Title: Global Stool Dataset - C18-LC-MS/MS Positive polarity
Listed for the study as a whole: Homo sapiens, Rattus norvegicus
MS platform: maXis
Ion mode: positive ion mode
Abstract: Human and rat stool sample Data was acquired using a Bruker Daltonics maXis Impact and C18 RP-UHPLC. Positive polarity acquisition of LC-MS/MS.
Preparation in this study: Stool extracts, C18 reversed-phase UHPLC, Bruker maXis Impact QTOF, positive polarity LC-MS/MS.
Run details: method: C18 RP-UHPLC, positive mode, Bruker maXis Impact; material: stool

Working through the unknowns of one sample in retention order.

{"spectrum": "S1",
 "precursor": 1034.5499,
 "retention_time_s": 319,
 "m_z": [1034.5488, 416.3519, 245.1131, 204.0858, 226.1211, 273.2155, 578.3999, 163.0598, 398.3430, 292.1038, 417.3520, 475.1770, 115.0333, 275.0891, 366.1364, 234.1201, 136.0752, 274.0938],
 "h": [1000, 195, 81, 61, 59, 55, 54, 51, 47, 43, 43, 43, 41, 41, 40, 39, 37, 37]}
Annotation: [M+H]+ of C50H83NO21; a weak lead is Tomatine, CC1CCC2(NC1)OC1CC3C4CCC5CC(OC6OC(CO)C(OC7OC(CO)C(O)C(OC8OCC(O)C(O)C8O)C7OC7OC(CO)C(O)C(O)C7O)C(O)C6O)CCC5(C)C4CCC3(C)C1C2C or something close to it. Likely class: Steroids and steroid derivatives. Estimated probability 0.69.
Structure candidates for C50H83NO21 [M+H]+, most likely first: Tomatine, CC1CCC2(NC1)OC1CC3C4CCC5CC(OC6OC(CO)C(OC7OC(CO)C(O)C(OC8OCC(O)C(O)C8O)C7OC7OC(CO)C(O)C(O)C7O)C(O)C6O)CCC5(C)C4CCC3(C)C1C2C 0.69; CC1CCC2(NC1)OC1CC3C4CCC5CC(OC6OC(CO)C(OC7OC(CO)C(OC8OCC(O)C(O)C8O)C(O)C7OC7OC(CO)C(O)C(O)C7O)C(O)C6O)CCC5(C)C4CCC3(C)C1C2C 0.15; CC1CCC2(NC1)OC1CC3C4CCC5CC(OC6OC(CO)C(OC7OC(CO)C(O)C(OC8OCC(O)C(O)C8O)C7O)C(O)C6OC6OC(CO)C(O)C(O)C6O)CCC5(C)C4CCC3(C)C1C2C 0.04; CC1CCC2(NC1)OC1CC3C4CCC5CC(OC6OC(CO)C(OC7OC(CO)C(O)C(O)C7OC7OC(CO)C(O)C(O)C7O)C(OC7OCC(O)C(O)C7O)C6O)CCC5(C)C4CCC3(C)C1C2C 0.03; none of these 0.09
Fragment ions: 1034.5488 = precursor; 417.3520 = C31H45+; 416.3519 = C27H46NO2+; 398.3430 = C27H44NO+; 366.1364 = C14H24NO10+; 292.1038 = C11H18NO8+; 275.0891 = C15H15O5+; 226.1211 = C15H16NO+; 204.0858 = C8H14NO5+; 163.0598 = C6H11O5+; 136.0752 = C8H10NO+

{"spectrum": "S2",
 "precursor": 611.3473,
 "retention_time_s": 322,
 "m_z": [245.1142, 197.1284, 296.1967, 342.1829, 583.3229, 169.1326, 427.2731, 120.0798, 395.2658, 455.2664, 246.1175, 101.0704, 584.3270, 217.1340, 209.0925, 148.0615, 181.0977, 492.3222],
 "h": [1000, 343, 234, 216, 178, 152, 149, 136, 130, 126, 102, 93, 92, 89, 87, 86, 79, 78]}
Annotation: Fragments with one fitting formula: 101.0704 C4H9N2O+.

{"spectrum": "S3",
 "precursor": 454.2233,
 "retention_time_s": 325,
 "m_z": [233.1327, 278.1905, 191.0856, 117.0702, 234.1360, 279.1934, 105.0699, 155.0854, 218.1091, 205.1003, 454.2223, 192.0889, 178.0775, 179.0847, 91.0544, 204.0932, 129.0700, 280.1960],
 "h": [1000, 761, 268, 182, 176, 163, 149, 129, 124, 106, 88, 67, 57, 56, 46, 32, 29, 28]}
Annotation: [M+H]+ of C26H31NO6, probably C[N+](C)(CCC=C1c2ccccc2CCc2ccccc21)C1OC(C(=O)[O-])C(O)C(O)C1O. Estimated probability 0.76.
Structure candidates for C26H31NO6 [M+H]+, most likely first: C[N+](C)(CCC=C1c2ccccc2CCc2ccccc21)C1OC(C(=O)[O-])C(O)C(O)C1O 0.76; none of these 0.24
Fragment ions: 454.2223 = precursor; 278.1905 = C20H24N+; 233.1327 = C18H17+ (piece *CCC=C1c2ccccc2CCc2ccccc21); 218.1091 = C17H14+•; 205.1003 = C16H13+ (piece *C=C1c2ccccc2CCc2ccccc21); 191.0856 = C15H11+; 179.0847 = C14H11+; 155.0854 = C12H11+; 117.0702 = C9H9+; 105.0699 = C8H9+; 91.0544 = C7H7+ benzyl/tropylium

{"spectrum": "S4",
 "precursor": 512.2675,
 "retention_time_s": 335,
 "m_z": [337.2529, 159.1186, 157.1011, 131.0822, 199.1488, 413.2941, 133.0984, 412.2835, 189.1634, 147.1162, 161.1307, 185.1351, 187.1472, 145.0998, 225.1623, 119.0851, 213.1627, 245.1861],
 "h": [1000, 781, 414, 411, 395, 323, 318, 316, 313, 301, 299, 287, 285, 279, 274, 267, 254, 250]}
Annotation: Best ion formula, uncertain: C26H42NO7S+. Estimated probability 0.53.
Fragment ions: 413.2941 = C26H39NO3+•; 412.2835 = C26H38NO3+ loss of H4O4S; 225.1623 = C17H21+; 213.1627 = C16H21+; 199.1488 = C15H19+; 189.1634 = C14H21+; 187.1472 = C14H19+; 185.1351 = C11H21S+; 157.1011 = C12H13+; 147.1162 = C11H15+; 145.0998 = C11H13+; 119.0851 = C9H11+

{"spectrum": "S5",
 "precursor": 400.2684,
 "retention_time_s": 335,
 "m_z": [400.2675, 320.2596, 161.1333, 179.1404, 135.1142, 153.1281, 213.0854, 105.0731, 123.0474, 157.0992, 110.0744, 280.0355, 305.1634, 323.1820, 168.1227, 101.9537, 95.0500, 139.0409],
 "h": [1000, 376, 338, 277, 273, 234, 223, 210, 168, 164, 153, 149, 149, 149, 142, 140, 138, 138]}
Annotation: Best ion formula, uncertain: C21H38NO6+. Much of the strong signal is not assigned to this ion.

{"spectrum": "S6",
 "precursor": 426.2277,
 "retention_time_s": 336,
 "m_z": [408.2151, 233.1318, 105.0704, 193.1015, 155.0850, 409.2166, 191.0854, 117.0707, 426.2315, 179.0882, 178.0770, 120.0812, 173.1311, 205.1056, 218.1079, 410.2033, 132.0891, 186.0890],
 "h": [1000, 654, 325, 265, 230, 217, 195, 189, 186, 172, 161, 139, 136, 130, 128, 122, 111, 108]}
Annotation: Mass differences fit H2O to 408.2151. Fragments with one fitting formula: 155.0850 C12H11+, 120.0812 C8H10N+, 117.0707 C9H9+, 105.0704 C8H9+. Formula candidates: C20H37NNaO5S+ (score 0.16, explains 87%).

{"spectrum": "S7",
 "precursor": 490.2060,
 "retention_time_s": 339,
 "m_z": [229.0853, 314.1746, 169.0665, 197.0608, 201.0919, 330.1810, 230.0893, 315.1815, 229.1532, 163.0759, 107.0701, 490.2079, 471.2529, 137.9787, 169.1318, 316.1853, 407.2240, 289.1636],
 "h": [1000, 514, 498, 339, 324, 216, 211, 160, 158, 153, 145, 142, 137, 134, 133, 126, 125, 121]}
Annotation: Best ion formula, uncertain: C25H32NO9+. This scan alone may not settle the call.

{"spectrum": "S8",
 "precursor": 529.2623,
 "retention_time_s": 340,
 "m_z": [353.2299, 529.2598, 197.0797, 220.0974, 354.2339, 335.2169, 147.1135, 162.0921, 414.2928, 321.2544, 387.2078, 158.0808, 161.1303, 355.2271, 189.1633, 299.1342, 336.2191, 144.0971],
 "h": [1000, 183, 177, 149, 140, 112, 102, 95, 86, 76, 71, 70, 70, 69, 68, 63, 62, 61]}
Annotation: Best ion formula, uncertain: C24H42NaO11+. Estimated probability 0.55.
Fragment ions: 529.2598 = precursor; 355.2271 = C23H31O3+; 353.2299 = C18H34NaO5+; 335.2169 = C18H32NaO4+; 299.1342 = C11H23O9+; 197.0797 = C10H13O4+; 189.1633 = C14H21+

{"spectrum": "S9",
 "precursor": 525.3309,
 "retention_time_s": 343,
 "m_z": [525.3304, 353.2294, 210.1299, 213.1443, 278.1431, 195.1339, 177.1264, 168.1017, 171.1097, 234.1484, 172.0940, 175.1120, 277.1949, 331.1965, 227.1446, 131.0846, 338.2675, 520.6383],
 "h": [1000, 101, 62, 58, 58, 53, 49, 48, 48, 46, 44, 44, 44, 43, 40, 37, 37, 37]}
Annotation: Best ion formula, uncertain: C31H45N2O5+. This ion alone may not settle the call.

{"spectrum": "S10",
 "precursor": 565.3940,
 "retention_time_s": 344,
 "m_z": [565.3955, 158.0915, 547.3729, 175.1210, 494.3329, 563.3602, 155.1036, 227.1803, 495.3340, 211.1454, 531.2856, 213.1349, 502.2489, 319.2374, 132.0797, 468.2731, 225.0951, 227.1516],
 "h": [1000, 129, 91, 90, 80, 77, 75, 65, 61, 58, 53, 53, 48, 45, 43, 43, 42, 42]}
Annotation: [M+H]+ of C30H52N4O6; a weak lead is Arg-CA, CC(CCC(=O)NC(CCCNC(=N)N)C(=O)O)C1CCC2C3C(O)CC4CC(O)CCC4(C)C3CC(O)C12C or something close to it. This scan alone may not settle the call. Estimated probability 0.68.
Fragment ions: 565.3955 = precursor; 495.3340 = C29H43N4O3+ loss of CH10O3; 319.2374 = C19H31N2O2+; 227.1803 = C17H23+; 213.1349 = C9H17N4O2+; 158.0915 = C6H12N3O2+; 132.0797 = C9H10N+

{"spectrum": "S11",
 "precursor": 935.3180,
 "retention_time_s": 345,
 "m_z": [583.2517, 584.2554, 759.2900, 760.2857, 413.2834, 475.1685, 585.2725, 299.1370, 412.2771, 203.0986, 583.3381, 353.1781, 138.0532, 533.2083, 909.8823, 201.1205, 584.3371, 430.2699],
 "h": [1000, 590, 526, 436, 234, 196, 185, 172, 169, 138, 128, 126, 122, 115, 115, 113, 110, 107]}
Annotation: Best ion formula, uncertain: C45H51N4O18+. This ion alone may not settle the call. Estimated probability 0.54.
Fragment ions: 584.3371 = C37H46NO5+; 299.1370 = C17H19N2O3+; 138.0532 = C5H6N4O+•

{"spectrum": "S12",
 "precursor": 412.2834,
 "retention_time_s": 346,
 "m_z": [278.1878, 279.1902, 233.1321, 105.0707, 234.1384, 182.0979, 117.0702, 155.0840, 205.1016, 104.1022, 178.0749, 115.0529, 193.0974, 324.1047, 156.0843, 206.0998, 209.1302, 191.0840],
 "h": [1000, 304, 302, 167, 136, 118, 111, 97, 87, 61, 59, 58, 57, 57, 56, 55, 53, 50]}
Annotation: Fragments with one fitting formula: 117.0702 C9H9+, 105.0707 C8H9+.

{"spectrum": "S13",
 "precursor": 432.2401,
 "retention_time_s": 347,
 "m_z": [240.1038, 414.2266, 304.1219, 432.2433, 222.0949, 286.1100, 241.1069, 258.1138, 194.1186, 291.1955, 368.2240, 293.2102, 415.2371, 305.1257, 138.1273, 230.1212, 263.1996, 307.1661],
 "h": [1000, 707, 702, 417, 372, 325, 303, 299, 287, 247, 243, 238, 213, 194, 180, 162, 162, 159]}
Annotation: Mass differences fit CH2O2 + H2O to 368.2240. Fragments with one fitting formula: 138.1273 C9H16N+.

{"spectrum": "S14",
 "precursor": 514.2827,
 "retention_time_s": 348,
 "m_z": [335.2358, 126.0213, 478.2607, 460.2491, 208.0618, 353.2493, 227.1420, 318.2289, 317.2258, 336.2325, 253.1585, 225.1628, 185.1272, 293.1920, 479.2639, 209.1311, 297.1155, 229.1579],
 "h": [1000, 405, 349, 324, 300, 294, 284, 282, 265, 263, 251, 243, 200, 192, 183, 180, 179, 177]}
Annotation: [M+H]+ of C26H43NO7S; best candidate, uncertain: 7-oxo-taurodeoxycholate, CC(CCC(=O)NCCS(=O)(=O)O)C1CCC2C3C(=O)CC4CC(O)CCC4(C)C3CC(O)C12C. Likely class: Steroids and steroid derivatives. Estimated probability 0.63.
Structure candidates for C26H43NO7S [M+H]+, most likely first: 7-oxo-taurodeoxycholate, CC(CCC(=O)NCCS(=O)(=O)O)C1CCC2C3C(=O)CC4CC(O)CCC4(C)C3CC(O)C12C 0.63; none of these 0.37
Fragment ions: 478.2607 = C26H40NO5S+ loss of 2 H2O; 460.2491 = C26H38NO4S+ loss of 3 H2O; 335.2358 = C24H31O+; 318.2289 = C16H32NO5+; 317.2258 = C24H29+; 297.1155 = C15H21O4S+; 293.1920 = C18H29OS+; 253.1585 = C18H21O+; 229.1579 = C16H21O+; 227.1420 = C16H19O+; 225.1628 = C17H21+; 209.1311 = C16H17+; 126.0213 = C2H8NO3S+

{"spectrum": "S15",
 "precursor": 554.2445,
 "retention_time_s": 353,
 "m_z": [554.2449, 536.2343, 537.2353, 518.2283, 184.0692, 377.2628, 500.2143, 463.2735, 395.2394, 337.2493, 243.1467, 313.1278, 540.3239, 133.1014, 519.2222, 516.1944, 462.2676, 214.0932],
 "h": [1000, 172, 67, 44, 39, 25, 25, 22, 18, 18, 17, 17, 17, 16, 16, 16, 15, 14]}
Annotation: Mass differences fit H2O to 536.2343, 3 H2O to 500.2143. Fragments with one fitting formula: 133.1014 C10H13+.
